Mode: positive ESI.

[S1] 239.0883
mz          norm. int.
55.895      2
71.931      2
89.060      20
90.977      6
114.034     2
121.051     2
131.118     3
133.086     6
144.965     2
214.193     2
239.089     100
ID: Small ions: 133.086 C6H13O3+, 121.051 C5H5N4+, 89.060 C4H9O2+. Observed at 1445 s.

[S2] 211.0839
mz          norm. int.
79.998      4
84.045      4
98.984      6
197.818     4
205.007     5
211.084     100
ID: Ion formula probably C6H16N2O4P+. Observed at 1448 s.

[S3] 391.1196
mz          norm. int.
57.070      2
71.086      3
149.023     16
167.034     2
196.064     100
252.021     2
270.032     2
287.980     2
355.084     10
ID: Possibly a dimer of the ion at 196.064. Candidate ion formulas, none certain: C14H24N4O5PS+, score 0.24. Observed at 1531 s.

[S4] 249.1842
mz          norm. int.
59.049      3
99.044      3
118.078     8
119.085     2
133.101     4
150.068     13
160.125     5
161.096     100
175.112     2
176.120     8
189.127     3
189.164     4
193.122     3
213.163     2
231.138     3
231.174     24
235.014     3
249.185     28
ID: Ion C16H25O2+, likely [M+H]+ of C16H24O2; structure open. (p = 0.84). Observed at 1641 s.
Peak assignments: 133.101 C10H13+ | 150.068 C9H10O2+• | 161.096 C11H13O+ loss of C5H12O | 189.164 C14H21+ loss of C2H4O2 | 231.174 C16H23O+ loss of H2O | 249.185 C16H25O2+ precursor

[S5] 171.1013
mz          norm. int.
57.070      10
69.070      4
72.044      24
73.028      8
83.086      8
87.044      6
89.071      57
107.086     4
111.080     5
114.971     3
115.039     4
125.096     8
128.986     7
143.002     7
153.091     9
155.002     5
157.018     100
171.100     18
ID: Small ions: 125.096 C8H13O+, 87.044 C4H7O2+, 83.086 C6H11+, 73.028 C3H5O2+, 57.070 C4H9+. Observed at 1675 s.

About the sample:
Acquired on: Q Exactive HF
Study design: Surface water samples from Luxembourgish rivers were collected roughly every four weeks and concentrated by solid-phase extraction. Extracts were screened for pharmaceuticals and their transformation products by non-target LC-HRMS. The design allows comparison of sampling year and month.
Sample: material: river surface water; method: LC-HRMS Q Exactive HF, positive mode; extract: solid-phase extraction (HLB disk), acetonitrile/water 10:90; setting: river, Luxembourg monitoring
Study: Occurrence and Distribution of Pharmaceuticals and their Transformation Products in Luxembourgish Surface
